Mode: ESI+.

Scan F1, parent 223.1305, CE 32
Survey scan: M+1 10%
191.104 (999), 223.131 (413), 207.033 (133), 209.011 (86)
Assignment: Losses from the precursor: CH4O to 191.104. Ion C11H20NaO3+, likely [M+Na]+ of C11H20O3; structure open. Retention 9.0 min.

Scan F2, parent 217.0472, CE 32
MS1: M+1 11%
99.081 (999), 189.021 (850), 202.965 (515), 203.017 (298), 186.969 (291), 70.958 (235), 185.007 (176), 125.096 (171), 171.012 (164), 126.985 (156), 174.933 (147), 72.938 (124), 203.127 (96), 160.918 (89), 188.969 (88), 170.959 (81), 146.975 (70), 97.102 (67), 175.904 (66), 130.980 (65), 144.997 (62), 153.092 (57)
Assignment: Best ion formula, uncertain: C10H10NaO4+. Another ion of the same compound would help confirm this. Retention 9.3 min.

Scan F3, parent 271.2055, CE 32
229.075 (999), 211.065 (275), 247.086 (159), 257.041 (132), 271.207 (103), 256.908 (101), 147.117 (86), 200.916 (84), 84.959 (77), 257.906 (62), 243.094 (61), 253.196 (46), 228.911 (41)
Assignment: Best ion formula, uncertain: C19H27O+. This spectrum alone may not be enough to confirm it. Much of the strong signal is not assigned to this ion. The spectrum may be mixed. Retention 9.3 min.

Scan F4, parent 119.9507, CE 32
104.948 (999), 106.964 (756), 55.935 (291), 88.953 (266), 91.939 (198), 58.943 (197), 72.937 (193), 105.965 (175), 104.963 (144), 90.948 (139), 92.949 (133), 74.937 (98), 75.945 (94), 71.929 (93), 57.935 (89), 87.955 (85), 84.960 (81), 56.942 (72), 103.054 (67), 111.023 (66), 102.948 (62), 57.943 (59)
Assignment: Likely inorganic or metal-containing ion. The spectrum may be mixed. Retention 9.4 min.

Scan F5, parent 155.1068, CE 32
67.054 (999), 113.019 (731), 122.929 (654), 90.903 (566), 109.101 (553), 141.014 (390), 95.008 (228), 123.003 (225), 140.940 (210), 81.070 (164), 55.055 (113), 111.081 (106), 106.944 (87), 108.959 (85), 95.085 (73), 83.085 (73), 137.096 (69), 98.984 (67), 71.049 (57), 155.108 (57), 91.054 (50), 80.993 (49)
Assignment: Losses from the precursor: CH2O2 to 109.101. Composition C9H15O2+; not identified further. This scan alone may not settle the call. Much of the strong signal is not assigned to this ion. The spectrum may be mixed. Retention 9.3 min.

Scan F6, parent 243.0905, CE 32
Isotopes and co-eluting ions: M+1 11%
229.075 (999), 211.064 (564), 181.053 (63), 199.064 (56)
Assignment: Likely metal adduct ion. Retention 9.3 min.

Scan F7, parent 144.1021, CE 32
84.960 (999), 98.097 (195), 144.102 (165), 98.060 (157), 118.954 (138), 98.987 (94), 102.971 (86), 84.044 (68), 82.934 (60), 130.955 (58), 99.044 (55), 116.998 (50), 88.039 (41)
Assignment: Peaks explained: 98.097 C6H12N+, 98.060 C5H8NO+, 84.044 C4H6NO+. Composition C7H14NO2+; not identified further. Much of the strong signal is not assigned to this ion. The spectrum may be mixed. Retention 9.5 min.

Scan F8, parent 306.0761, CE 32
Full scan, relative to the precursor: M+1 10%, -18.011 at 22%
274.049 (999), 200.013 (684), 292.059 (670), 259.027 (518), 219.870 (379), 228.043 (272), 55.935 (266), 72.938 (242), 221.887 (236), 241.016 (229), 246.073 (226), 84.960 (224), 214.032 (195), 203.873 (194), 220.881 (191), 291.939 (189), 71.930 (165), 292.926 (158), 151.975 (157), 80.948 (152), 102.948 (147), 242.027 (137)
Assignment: Likely iron adduct ion: FeC12H21NO3Na+. This scan alone may not settle the call. Retention 9.1 min.

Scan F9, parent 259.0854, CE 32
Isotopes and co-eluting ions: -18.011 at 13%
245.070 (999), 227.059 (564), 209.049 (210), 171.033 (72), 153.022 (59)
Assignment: Likely metal adduct ion. Retention 9.1 min.

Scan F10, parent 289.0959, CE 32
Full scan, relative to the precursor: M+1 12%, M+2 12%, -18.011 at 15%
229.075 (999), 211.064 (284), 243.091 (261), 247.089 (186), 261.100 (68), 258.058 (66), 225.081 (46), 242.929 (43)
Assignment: Losses from the precursor: CH2O2 to 243.091, C2H4O2 to 229.075. Formula candidates: C9H23O6P2+ 0.13. Retention 9.3 min.

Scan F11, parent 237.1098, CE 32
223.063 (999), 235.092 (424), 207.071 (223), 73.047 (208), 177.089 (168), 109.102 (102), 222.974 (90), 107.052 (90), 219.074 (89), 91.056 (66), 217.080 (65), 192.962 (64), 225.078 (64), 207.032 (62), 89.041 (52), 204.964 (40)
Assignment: Likely siloxane background ion. The spectrum may be mixed. Retention 9.3 min.

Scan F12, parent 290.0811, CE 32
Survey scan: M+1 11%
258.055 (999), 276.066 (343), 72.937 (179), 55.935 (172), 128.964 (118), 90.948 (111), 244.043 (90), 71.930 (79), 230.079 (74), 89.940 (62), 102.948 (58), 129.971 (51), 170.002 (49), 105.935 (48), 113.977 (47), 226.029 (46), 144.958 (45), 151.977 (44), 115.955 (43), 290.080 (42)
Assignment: Likely iron adduct ion: FeC11H22O5+. Retention 9.3 min.

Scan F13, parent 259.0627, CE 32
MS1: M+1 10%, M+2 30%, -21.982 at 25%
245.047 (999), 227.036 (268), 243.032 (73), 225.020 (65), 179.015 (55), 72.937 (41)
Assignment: Losses from the precursor: CH4O to 227.036. Formula candidates: C10H12N4NaOS+ 0.10. Retention 9.3 min.

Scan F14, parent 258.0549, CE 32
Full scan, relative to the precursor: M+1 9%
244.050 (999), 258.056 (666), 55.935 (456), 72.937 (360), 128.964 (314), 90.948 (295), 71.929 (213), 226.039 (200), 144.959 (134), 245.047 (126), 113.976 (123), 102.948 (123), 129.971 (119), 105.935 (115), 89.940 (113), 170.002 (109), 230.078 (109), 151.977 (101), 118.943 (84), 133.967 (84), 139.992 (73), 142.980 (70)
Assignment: Likely inorganic or metal-containing ion. Retention 9.3 min.

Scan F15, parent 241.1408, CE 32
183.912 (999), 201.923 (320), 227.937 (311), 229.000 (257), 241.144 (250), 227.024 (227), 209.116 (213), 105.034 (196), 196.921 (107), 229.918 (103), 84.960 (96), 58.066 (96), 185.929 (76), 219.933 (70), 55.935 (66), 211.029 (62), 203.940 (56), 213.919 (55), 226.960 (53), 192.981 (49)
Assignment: Best ion formula, uncertain: C11H22NaO4+. Another ion of the same compound would help confirm this. Much of the strong signal is not assigned to this ion. The spectrum may be mixed. Retention 9.5 min.

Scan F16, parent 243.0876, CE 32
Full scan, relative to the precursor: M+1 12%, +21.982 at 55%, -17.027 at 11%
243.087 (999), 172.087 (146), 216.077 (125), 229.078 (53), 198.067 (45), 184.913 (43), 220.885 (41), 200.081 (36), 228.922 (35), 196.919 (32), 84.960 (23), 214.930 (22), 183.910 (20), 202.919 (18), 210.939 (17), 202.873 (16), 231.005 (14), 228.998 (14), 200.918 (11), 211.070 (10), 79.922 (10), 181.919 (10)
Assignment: Losses from the precursor: HCN to 216.077, HNCO to 200.081, CH3NO to 198.067. Peaks explained: 216.077 C11H10N3O2+, 172.087 C10H10N3+. Tentatively lumichrome, Cc1cc2nc3[nH]c(=O)[nH]c(=O)c3nc2cc1C (C12H10N4O2, [M+H]+). Retention 9.1 min.
Structure candidates for C12H10N4O2 [M+H]+, most likely first: lumichrome, Cc1cc2nc3[nH]c(=O)[nH]c(=O)c3nc2cc1C (65%) | 6,9-dimethyl-1H-benzo[g]pteridine-2,4-dione, Cc1ccc(C)c2nc3c(=O)[nH]c(=O)[nH]c3nc12 (6%) | Cc1cc2nc3[nH]c(=O)c(=O)[nH]c3nc2cc1C (6%) | 1,8-dimethylbenzo[g]pteridine-2,4-dione, Cc1ccc2nc3c(=O)[nH]c(=O)n(C)c3nc2c1 (3%) | not listed (20%)

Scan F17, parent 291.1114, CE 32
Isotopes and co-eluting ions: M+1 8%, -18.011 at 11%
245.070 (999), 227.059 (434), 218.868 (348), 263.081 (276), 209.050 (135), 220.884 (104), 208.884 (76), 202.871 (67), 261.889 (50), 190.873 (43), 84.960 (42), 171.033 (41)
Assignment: Losses from the precursor: C2H4 to 263.081, C2H6O to 245.070. Retention 9.1 min.

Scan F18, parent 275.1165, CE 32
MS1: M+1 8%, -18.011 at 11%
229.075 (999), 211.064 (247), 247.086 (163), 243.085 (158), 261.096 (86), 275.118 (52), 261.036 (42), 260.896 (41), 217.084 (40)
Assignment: Likely metal adduct ion. Retention 9.3 min.

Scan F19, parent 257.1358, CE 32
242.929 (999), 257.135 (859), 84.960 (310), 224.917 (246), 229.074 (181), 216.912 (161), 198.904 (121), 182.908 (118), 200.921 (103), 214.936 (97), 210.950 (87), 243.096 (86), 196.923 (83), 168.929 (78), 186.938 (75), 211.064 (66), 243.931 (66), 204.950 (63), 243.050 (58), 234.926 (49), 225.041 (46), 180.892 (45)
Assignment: Likely inorganic or metal-containing ion. The spectrum may be mixed. Retention 9.5 min.

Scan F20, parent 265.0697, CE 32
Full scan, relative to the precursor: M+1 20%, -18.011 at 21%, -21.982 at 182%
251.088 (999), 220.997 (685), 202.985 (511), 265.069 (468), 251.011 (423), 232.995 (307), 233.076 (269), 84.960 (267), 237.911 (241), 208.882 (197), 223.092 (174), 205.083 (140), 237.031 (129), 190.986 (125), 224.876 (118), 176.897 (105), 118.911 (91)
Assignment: Composition C12H10N4NaO2+; not identified further. Another ion of the same compound would help confirm this. Much of the strong signal is not assigned to this ion. Retention 9.1 min.

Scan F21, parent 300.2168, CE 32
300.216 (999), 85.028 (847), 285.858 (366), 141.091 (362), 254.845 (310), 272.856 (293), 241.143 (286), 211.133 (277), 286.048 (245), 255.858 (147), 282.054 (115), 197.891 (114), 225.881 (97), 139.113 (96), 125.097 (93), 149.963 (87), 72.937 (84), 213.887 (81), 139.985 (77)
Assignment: Losses from the precursor: C3H9N to 241.143. Best ion formula, uncertain: C16H30NO4+. This scan alone may not settle the call. The spectrum may be mixed. Retention 9.5 min.

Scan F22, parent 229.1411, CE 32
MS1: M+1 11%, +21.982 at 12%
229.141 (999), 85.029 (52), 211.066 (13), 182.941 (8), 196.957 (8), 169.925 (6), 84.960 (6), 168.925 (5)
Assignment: Likely inorganic or metal-containing ion. This scan alone may not settle the call. Retention 9.4 min.

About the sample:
Sample origin: Homo sapiens
MS platform: Thermo Q Exactive HF-X Orbitrap
Sample: run type: standard; material: NIST SRM 1950 blood plasma; chromatography: Reversed phase; Acquity UPLC HSS T3 C18 (100 x 2.1mm, 1.8um)
Project: Sperm Environmental Epigenetics and Development Study (SEEDS)
